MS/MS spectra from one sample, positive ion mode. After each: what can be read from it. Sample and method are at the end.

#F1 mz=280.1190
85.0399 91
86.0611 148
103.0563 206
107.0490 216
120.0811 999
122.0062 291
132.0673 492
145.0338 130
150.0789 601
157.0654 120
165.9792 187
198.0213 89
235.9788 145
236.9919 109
The ion is C14H18NO5+. A better scan would help confirm this. Much of the strong signal is not assigned to this ion. It comes off at 1.4 min.

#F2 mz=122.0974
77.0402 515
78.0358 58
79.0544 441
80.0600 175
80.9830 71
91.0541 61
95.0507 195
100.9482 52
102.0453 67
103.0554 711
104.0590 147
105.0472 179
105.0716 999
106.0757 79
Losses from the precursor: NH3 to 105.0716, C2H7N to 77.0402. Fragments with one fitting formula: 91.0541 C7H7+, 79.0544 C6H7+. It comes off at 1.5 min.

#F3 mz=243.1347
84.0450 519 C4H6NO+
84.0821 304 C5H10N+
85.0406 338 C3H5N2O+
86.0602 130 C4H8NO+
86.0968 858 C5H12N+
112.0779 266
113.0356 101 C4H5N2O2+
113.1080 268 C6H13N2+
132.1018 137 C6H14NO2+
141.1033 845 C7H13N2O+
152.1454 267
197.1650 584
225.1597 999
226.1617 182
C11H19N2O4+; most likely C11H18N2O4 as [M+H]+. No structure assigned. (p = 0.87). It comes off at 1.4 min.

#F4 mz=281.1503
86.0614 127 C4H8NO+
93.0715 144
103.0554 121 C8H7+
108.0547 148
120.0820 999 C8H10N+
121.0850 199
123.0470 150
132.0658 468 C5H10NO3+
136.0776 542
137.0798 138
146.0621 272
147.0451 131 C9H7O2+
150.0766 128 C5H12NO4+
165.0553 239 C9H9O3+
C14H21N2O4+; most likely C14H20N2O4 as [M+H]+. No structure assigned. (p = 0.79). It comes off at 1.5 min.

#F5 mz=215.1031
82.0659 230 C5H8N+
84.9592 137
88.0417 142
92.9063 130
99.0927 892 C5H11N2+
103.0593 147
113.0341 512
116.0716 949 C5H10NO2+
120.0438 132
124.1129 162 C8H14N+
127.0864 999 C6H11N2O+
146.0976 130
168.0099 135
197.0918 265
C9H15N2O4+; most likely C9H14N2O4 as [M+H]+. No structure assigned. Class: Carboxylic acids and derivatives. (p = 0.73). It comes off at 1.4 min.
Ranked candidates for C9H14N2O4 [M+H]+: 2-(4-acetyl-2-oxopiperazin-1-yl)propanoic acid, CC(=O)N1CCN(C(C)C(=O)O)C(=O)C1: 0.10; Cairomycin A, CC(C)C1NC(=O)C(CC(=O)O)NC1=O: 0.04; not listed: 0.86

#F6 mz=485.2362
127.0869 147 C6H11N2O+
141.1022 161 C7H13N2O+
145.0614 133 C5H9N2O3+
147.0800 228 C8H9N3+•
155.0831 224 C7H11N2O2+
171.0757 316 C5H9N5O2+•
198.1239 206 C9H16N3O2+
237.0254 117 C8H5N4O5+
242.1188 176 C15H16NO2+
258.1375 120
260.1267 947
357.1778 999 C15H25N4O6+
358.1794 290
485.2333 156 precursor
Tentative composition C20H33N6O8+. A better scan would help confirm this. (p = 0.60). It comes off at 1.2 min.

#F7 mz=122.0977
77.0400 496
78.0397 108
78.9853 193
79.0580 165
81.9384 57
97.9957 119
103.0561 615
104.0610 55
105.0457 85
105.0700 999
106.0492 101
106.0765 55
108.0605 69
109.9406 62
Losses from the precursor: C2H7N to 77.0400. Fragments with one fitting formula: 105.0700 C8H9+, 77.0400 C6H5+. It comes off at 1.4 min.

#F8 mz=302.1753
84.0801 121
86.0608 191 C4H8NO+
86.0970 197 C5H12N+
112.0527 240
116.0736 231
127.0900 115
132.0663 999 C5H10NO3+
143.1174 189
146.0307 96
159.1134 126
164.1230 85
174.0929 90 C11H12NO+
201.1244 123
221.1029 95
Tentative composition C18H24NO3+. (p = 0.74). It comes off at 1.5 min.

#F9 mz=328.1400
97.0298 116 C5H5O2+
120.0816 999 C8H10N+
130.0891 96
132.0816 185 C9H10N+
133.0851 107
162.0885 134
166.0863 594 C9H12NO2+
198.0932 159 C13H12NO+
225.1290 112
246.1135 154 C14H16NO3+
264.1245 399 C14H18NO4+
265.1264 121
292.1193 308 C15H18NO5+
310.1298 136 C15H20NO6+
C15H22NO7+; most likely C15H21NO7 as [M+H]+. No structure assigned. Class: Carboxylic acids and derivatives. (p = 0.78). It comes off at 1.2 min.

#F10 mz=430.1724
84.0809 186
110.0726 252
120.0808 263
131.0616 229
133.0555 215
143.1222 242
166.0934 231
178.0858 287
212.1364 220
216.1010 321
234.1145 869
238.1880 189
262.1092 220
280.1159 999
The ion is C19H28NO10+. A better scan would help confirm this. It comes off at 1.4 min.

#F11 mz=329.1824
86.0977 193 C5H12N+
87.0587 184
98.0236 136 C4H4NO2+
111.0591 116
116.0717 402 C5H10NO2+
127.0873 340 C6H11N2O+
128.0903 122
141.1042 905
143.0872 130 C11H11+
169.0979 584 C8H13N2O2+
170.1000 150
183.1519 141
186.1239 999 C8H16N3O2+
196.1247 108
C14H25N4O5+; most likely C14H24N4O5 as [M+H]+. No structure assigned. A better scan would help confirm this. (p = 0.72). It comes off at 1.5 min.
Ranked candidates for C14H24N4O5 [M+H]+: Asn-Val-Pro, CC(C)C(NC(=O)C(N)CC(N)=O)C(=O)N1CCCC1C(=O)O: 0.33; not listed: 0.67

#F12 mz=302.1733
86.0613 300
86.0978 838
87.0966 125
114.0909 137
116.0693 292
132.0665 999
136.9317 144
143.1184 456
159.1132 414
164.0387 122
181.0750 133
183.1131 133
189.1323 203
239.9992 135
Tentative composition C18H24NO3+. A better scan would help confirm this. It comes off at 1.5 min.

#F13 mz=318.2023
84.0455 94 C4H6NO+
84.0822 90 C5H10N+
86.0609 211 C4H8NO+
86.0972 999 C5H12N+
87.1011 81
96.0804 73 C6H10N+
112.0839 70
143.1187 319 C7H15N2O+
144.0825 78 C10H10N+
151.0373 78
159.0915 180
173.1292 309 C8H17N2O2+
185.1679 79
289.0239 70
Tentative composition C14H28N3O5+. (p = 0.56). It comes off at 1.3 min.
Ranked candidates for C14H27N3O5 [M+H]+: Leu-Val-Ser, CC(C)CC(N)C(=O)NC(C(=O)NC(CO)C(=O)O)C(C)C: 0.14; Leu-Ser-Val, CC(C)CC(N)C(=O)NC(CO)C(=O)NC(C(=O)O)C(C)C: 0.07; Ser-Ile-Val, CCC(C)C(NC(=O)C(N)CO)C(=O)NC(C(=O)O)C(C)C: 0.07; Ser-Leu-Val, CC(C)CC(NC(=O)C(N)CO)C(=O)NC(C(=O)O)C(C)C: 0.06; Val-Ile-Ser, CCC(C)C(NC(=O)C(N)C(C)C)C(=O)NC(CO)C(=O)O: 0.03; not listed: 0.63

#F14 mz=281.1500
86.0602 87 C4H8NO+
91.0530 93
105.0696 91 C8H9+
107.0506 281 C7H7O+
119.0522 134
120.0824 999 C8H10N+
132.0649 390
136.0749 118
146.0600 141 C9H8NO+
149.0274 100
160.0628 121
165.0525 120
182.0789 93
219.0786 73 C11H11N2O3+
C14H21N2O4+; most likely C14H20N2O4 as [M+H]+. No structure assigned. (p = 0.77). It comes off at 1.4 min.

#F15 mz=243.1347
85.0405 214 C3H5N2O+
86.0988 305
87.0561 289 C3H7N2O+
98.0221 208
99.0451 261 C5H7O2+
110.0247 612 C5H4NO2+
113.1082 999 C6H13N2+
124.0413 258
127.0496 397
141.0694 246
141.1025 875 C7H13N2O+
155.1190 241 C8H15N2O+
166.0871 577 C9H12NO2+
198.1272 294
Tentative composition C11H19N2O4+. (p = 0.55). It comes off at 1.3 min.

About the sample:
Organism or sample type: Bacteroides dorei
Acquired on: maXis
Study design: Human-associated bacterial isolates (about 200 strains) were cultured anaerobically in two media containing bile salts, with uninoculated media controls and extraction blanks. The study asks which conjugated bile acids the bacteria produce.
Time: 72 h anaerobic incubation
Method: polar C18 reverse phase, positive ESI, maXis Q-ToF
Material: bacterial culture
Strain: Bacteroides dorei CL02T12C06
Medium: fecal culture medium with bile salts
Extract: methanol
Title: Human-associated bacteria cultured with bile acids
